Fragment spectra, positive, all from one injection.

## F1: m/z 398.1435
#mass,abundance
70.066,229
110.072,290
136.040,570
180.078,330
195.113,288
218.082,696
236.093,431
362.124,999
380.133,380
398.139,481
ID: Ion formula probably C18H24NO9+. RT 5.9 min.
Annotated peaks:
  m/z 362.124 C18H20NO7+ (2 H2O lost)
  m/z 236.093 C12H14NO4+ (C6H10O5 lost)
  m/z 218.082 C12H12NO3+ (C6H12O6 lost)
  m/z 136.040 C7H6NO2+
  m/z 70.066 C4H8N+

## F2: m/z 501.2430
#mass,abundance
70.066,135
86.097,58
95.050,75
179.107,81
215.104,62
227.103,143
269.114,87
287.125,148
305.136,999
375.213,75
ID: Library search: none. Formula: undetermined. Low-mass fragments fit 95.050 C6H7O+, 86.097 C5H12N+, 70.066 C4H8N+. RT 5.9 min.

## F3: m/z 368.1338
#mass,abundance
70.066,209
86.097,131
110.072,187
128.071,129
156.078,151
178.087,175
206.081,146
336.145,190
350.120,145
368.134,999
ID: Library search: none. Formula: undetermined. Neutral losses: C6H10O5 to 206.081. Low-mass fragments fit 156.078 C6H10N3O2+, 128.071 C6H10NO2+, 110.072 C5H8N3+, 86.097 C5H12N+, 70.066 C4H8N+. Possible markers: 110.072 (histidine immonium), 86.097 (leucine or isoleucine immonium), 70.066 (proline immonium). RT 5.9 min.

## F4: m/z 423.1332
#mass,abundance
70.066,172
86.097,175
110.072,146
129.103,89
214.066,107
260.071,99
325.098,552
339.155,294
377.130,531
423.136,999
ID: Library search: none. Formula: undetermined. Neutral losses: CH2O2 to 377.130. Low-mass fragments fit 129.103 C6H13N2O+, 110.072 C5H8N3+, 86.097 C5H12N+, 70.066 C4H8N+. Possible markers: 110.072 (histidine immonium), 86.097 (leucine or isoleucine immonium), 70.066 (proline immonium). RT 5.9 min.

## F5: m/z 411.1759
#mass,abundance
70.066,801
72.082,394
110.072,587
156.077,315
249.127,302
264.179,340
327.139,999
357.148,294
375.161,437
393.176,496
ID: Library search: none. Formula: undetermined. Low-mass fragments fit 156.077 C6H10N3O2+, 110.072 C5H8N3+, 70.066 C4H8N+. Possible markers: 110.072 (histidine immonium), 70.066 (proline immonium). RT 5.9 min.

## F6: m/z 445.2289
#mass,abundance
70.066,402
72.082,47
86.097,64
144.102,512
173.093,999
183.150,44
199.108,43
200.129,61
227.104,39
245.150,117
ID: C19H33N4O8+; most likely C19H32N4O8 as [M+H]+. No structure assigned. A better scan would help confirm this. RT 5.9 min.
Annotated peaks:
  m/z 245.150 C11H21N2O4+
  m/z 200.129 C10H18NO3+
  m/z 183.150 C10H19N2O+
  m/z 173.093 C7H13N2O3+
  m/z 144.102 C7H14NO2+
  m/z 86.097 C5H12N+
  m/z 72.082 C4H10N+
  m/z 70.066 C4H8N+

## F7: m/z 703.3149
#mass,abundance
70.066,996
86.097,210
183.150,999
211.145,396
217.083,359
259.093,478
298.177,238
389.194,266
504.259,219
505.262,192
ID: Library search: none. Formula: undetermined. Low-mass fragments fit 86.097 C5H12N+, 70.066 C4H8N+. Possible markers: 86.097 (leucine or isoleucine immonium), 70.066 (proline immonium). RT 5.9 min.

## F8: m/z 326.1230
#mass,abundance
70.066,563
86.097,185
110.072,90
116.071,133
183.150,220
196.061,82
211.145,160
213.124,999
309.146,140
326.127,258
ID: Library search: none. Formula: undetermined. Low-mass fragments fit 116.071 C5H10NO2+, 110.072 C5H8N3+, 86.097 C5H12N+, 70.066 C4H8N+. Possible markers: 86.097 (leucine or isoleucine immonium), 70.066 (proline immonium). RT 5.9 min.

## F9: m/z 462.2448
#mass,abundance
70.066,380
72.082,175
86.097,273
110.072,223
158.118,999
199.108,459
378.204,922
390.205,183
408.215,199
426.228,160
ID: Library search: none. Ranked ion formulas (unconfirmed): C20H36N3O9+ 0.38. Neutral losses: 3 H2O to 408.215. Low-mass fragments fit 158.118 C8H16NO2+, 110.072 C5H8N3+, 86.097 C5H12N+, 72.082 C4H10N+, 70.066 C4H8N+. Possible markers: 110.072 (histidine immonium), 86.097 (leucine or isoleucine immonium), 70.066 (proline immonium). RT 5.9 min.

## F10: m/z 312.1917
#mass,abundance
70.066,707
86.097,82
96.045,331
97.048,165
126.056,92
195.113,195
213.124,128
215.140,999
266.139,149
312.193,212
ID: Tentatively Pro-Pro-Val, CC(C)C(NC(=O)C1CCCN1C(=O)C1CCCN1)C(=O)O or a related isomer (C15H25N3O4, [M+H]+). RT 5.9 min.
Chance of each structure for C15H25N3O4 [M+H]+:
  Pro-Pro-Val, CC(C)C(NC(=O)C1CCCN1C(=O)C1CCCN1)C(=O)O (37%)
  something else (63%)
Annotated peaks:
  m/z 312.193 precursor
  m/z 215.140 C10H19N2O3+ (C5H7NO lost)
  m/z 213.124 C10H17N2O3+ (C5H9NO lost)
  m/z 195.113 C10H15N2O2+ (C5H11NO2 lost)
  m/z 126.056 C6H8NO2+ (C9H18N2O2 lost)
  m/z 96.045 C5H6NO+
  m/z 86.097 C5H12N+
  m/z 70.066 C4H8N+

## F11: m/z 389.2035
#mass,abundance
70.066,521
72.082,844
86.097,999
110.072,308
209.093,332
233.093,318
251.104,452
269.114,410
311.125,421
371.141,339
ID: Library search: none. Formula: undetermined. Low-mass fragments fit 110.072 C5H8N3+, 86.097 C5H12N+, 72.082 C4H10N+, 70.066 C4H8N+. Possible markers: 110.072 (histidine immonium), 86.097 (leucine or isoleucine immonium), 70.066 (proline immonium). RT 5.9 min.

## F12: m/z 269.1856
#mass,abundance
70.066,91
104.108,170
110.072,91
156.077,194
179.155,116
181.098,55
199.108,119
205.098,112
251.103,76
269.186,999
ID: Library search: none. Formula: undetermined. Low-mass fragments fit 104.108 C5H14NO+, 70.066 C4H8N+. Possible markers: 104.108 (choline), 70.066 (proline immonium). RT 5.9 min.

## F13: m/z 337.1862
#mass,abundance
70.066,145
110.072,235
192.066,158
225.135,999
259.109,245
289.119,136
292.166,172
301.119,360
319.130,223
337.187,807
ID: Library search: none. Formula: undetermined. Neutral losses: CH3NO to 292.166. Low-mass fragments fit 110.072 C5H8N3+, 70.066 C4H8N+. Possible markers: 110.072 (histidine immonium). RT 5.9 min.

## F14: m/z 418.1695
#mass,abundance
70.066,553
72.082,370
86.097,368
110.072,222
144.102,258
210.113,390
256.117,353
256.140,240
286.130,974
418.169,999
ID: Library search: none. Formula: undetermined. Neutral losses: C5H8O4 to 286.130, C6H10O5 to 256.117. Low-mass fragments fit 144.102 C7H14NO2+, 110.072 C5H8N3+, 86.097 C5H12N+, 72.082 C4H10N+. Possible markers: 110.072 (histidine immonium), 86.097 (leucine or isoleucine immonium). RT 5.9 min.

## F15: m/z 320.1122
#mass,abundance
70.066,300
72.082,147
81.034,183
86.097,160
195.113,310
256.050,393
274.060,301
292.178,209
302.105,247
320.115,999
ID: Ion formula probably C16H18NO6+. RT 5.9 min.

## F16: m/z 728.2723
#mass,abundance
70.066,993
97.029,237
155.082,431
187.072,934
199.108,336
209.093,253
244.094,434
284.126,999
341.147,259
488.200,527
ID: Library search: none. Formula: undetermined. Low-mass fragments fit 155.082 C7H11N2O2+, 97.029 C5H5O2+. RT 5.9 min.

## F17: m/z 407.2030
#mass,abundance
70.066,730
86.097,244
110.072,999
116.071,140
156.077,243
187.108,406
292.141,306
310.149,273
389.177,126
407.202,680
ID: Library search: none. Formula: undetermined. Low-mass fragments fit 156.077 C6H10N3O2+, 116.071 C5H10NO2+, 110.072 C5H8N3+, 86.097 C5H12N+, 70.066 C4H8N+. Possible markers: 110.072 (histidine immonium), 86.097 (leucine or isoleucine immonium), 70.066 (proline immonium). RT 5.9 min.

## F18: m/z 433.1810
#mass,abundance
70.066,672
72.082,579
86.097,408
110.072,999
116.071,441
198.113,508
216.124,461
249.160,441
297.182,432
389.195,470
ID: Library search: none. Formula: undetermined. Low-mass fragments fit 116.071 C5H10NO2+, 110.072 C5H8N3+, 86.097 C5H12N+, 72.082 C4H10N+, 70.066 C4H8N+. Possible markers: 110.072 (histidine immonium), 86.097 (leucine or isoleucine immonium), 70.066 (proline immonium). RT 5.9 min.

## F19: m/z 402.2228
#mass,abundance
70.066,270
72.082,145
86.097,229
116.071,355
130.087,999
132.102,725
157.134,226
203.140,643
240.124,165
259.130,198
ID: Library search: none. Ranked ion formulas (unconfirmed): C18H32N3O7+ 0.43. Low-mass fragments fit 157.134 C8H17N2O+, 132.102 C6H14NO2+, 130.087 C6H12NO2+, 116.071 C5H10NO2+, 86.097 C5H12N+, 72.082 C4H10N+, 70.066 C4H8N+. Possible markers: 86.097 (leucine or isoleucine immonium), 70.066 (proline immonium). RT 5.9 min.

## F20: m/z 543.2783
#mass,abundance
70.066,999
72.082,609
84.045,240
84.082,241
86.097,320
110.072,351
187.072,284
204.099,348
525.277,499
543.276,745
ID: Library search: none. Formula: undetermined. Low-mass fragments fit 110.072 C5H8N3+, 86.097 C5H12N+, 84.082 C5H10N+, 84.045 C4H6NO+, 72.082 C4H10N+, 70.066 C4H8N+. Possible markers: 110.072 (histidine immonium), 86.097 (leucine or isoleucine immonium), 84.082 (lysine or pipecolate immonium). RT 6.0 min.

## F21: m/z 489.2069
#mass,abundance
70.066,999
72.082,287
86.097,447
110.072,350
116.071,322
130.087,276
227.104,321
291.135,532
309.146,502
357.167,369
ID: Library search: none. Formula: undetermined. Neutral losses: C5H8O4 to 357.167, C6H12O6 to 309.146. Low-mass fragments fit 130.087 C6H12NO2+, 116.071 C5H10NO2+, 110.072 C5H8N3+, 86.097 C5H12N+, 72.082 C4H10N+, 70.066 C4H8N+. Possible markers: 110.072 (histidine immonium), 86.097 (leucine or isoleucine immonium), 70.066 (proline immonium). RT 6.0 min.

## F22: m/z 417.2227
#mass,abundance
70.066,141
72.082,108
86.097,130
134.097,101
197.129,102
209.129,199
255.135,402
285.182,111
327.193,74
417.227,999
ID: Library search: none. Ranked ion formulas (unconfirmed): C19H33N2O8+ 0.59. Assuming C19H33N2O8+: fragments: 327.193 C16H27N2O5+, 285.182 C14H25N2O4+, 255.135 C12H19N2O4+, 209.129 C11H17N2O2+, 197.129 C10H17N2O2+, 134.097 C9H12N+, 86.097 C5H12N+, 72.082 C4H10N+, 70.066 C4H8N+. Neutral losses: C5H8O4 to 285.182. RT 6.0 min.

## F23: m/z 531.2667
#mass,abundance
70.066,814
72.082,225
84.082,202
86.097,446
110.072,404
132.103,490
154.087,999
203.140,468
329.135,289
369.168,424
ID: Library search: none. Formula: undetermined. Low-mass fragments fit 154.087 C8H12NO2+, 132.103 C6H14NO2+, 110.072 C5H8N3+, 86.097 C5H12N+, 84.082 C5H10N+, 72.082 C4H10N+. Possible markers: 110.072 (histidine immonium), 86.097 (leucine or isoleucine immonium), 84.082 (lysine or pipecolate immonium). RT 6.0 min.

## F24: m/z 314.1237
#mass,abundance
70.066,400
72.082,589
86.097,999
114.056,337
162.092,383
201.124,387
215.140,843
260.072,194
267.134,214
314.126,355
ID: Ion formula probably C14H20NO7+. RT 6.0 min.
Annotated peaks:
  m/z 314.126 precursor
  m/z 162.092 C10H12NO+ (C4H8O6 lost)
  m/z 114.056 C5H8NO2+
  m/z 86.097 C5H12N+
  m/z 72.082 C4H10N+
  m/z 70.066 C4H8N+

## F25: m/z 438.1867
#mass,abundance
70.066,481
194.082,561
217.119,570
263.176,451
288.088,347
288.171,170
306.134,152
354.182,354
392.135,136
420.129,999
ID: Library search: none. Formula: undetermined. Low-mass fragments fit 70.066 C4H8N+. Possible markers: 70.066 (proline immonium). RT 6.0 min.

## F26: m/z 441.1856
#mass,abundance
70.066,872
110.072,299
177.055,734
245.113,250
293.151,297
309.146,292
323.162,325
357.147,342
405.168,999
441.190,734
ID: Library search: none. Formula: undetermined. Low-mass fragments fit 110.072 C5H8N3+, 70.066 C4H8N+. Possible markers: 110.072 (histidine immonium), 70.066 (proline immonium). RT 6.0 min.

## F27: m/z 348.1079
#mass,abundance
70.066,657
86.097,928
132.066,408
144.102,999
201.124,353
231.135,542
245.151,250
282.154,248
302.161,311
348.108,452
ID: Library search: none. Formula: undetermined. Low-mass fragments fit 144.102 C7H14NO2+, 132.066 C5H10NO3+, 86.097 C5H12N+, 70.066 C4H8N+. Possible markers: 86.097 (leucine or isoleucine immonium), 70.066 (proline immonium). RT 6.0 min.

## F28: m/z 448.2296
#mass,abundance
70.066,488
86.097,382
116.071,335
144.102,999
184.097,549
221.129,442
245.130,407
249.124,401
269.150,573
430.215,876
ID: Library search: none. Formula: undetermined. Low-mass fragments fit 144.102 C7H14NO2+, 116.071 C5H10NO2+, 86.097 C5H12N+, 70.066 C4H8N+. Possible markers: 86.097 (leucine or isoleucine immonium), 70.066 (proline immonium). RT 6.0 min.

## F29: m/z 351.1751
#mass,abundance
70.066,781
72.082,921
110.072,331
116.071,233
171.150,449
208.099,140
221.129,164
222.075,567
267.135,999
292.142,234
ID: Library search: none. Ranked ion formulas (unconfirmed): C14H27N2O8+ 0.08. Low-mass fragments fit 171.150 C9H19N2O+, 116.071 C5H10NO2+, 110.072 C5H8N3+, 72.082 C4H10N+, 70.066 C4H8N+. Possible markers: 110.072 (histidine immonium), 70.066 (proline immonium). RT 6.0 min.

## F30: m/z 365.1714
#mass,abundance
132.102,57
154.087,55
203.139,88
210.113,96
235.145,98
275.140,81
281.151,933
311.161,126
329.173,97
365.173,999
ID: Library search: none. Ranked ion formulas (unconfirmed): C18H25N2O6+ 0.24. Low-mass fragments fit 154.087 C8H12NO2+, 132.102 C6H14NO2+. RT 6.0 min.

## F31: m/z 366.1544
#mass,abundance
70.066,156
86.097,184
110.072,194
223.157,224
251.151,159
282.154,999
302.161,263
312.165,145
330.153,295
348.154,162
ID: Ion formula probably C18H24NO7+. This ion alone may not settle the call. RT 6.0 min.

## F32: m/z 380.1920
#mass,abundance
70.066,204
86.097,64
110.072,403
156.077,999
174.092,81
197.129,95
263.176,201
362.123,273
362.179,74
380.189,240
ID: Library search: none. Ranked ion formulas (unconfirmed): C17H26N5O5+ 0.48. Low-mass fragments fit 156.077 C6H10N3O2+, 110.072 C5H8N3+, 86.097 C5H12N+, 70.066 C4H8N+. Possible markers: 110.072 (histidine immonium), 70.066 (proline immonium). RT 6.0 min.

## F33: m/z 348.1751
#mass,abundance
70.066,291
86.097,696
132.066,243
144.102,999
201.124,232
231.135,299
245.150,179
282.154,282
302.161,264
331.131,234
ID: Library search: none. Ranked ion formulas (unconfirmed): C16H31NO3PS+ 0.27. Low-mass fragments fit 144.102 C7H14NO2+, 132.066 C5H10NO3+, 86.097 C5H12N+, 70.066 C4H8N+. Possible markers: 86.097 (leucine or isoleucine immonium), 70.066 (proline immonium). RT 6.0 min.

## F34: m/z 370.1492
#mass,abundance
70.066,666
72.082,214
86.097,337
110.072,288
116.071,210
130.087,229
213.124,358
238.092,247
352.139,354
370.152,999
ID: Ion formula probably C17H24NO8+. This ion alone may not settle the call. RT 6.0 min.
Annotated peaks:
  m/z 370.152 precursor
  m/z 130.087 C6H12NO2+
  m/z 116.071 C5H10NO2+
  m/z 86.097 C5H12N+
  m/z 72.082 C4H10N+
  m/z 70.066 C4H8N+

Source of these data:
Source given for the study: cereal vinegar sediment (food)
Instrument: Q Exactive HF-X
This injection: material: cereal vinegar sediment; extract: 80% methanol; method: positive mode, HSS T3, Q Exactive HF-X
Title: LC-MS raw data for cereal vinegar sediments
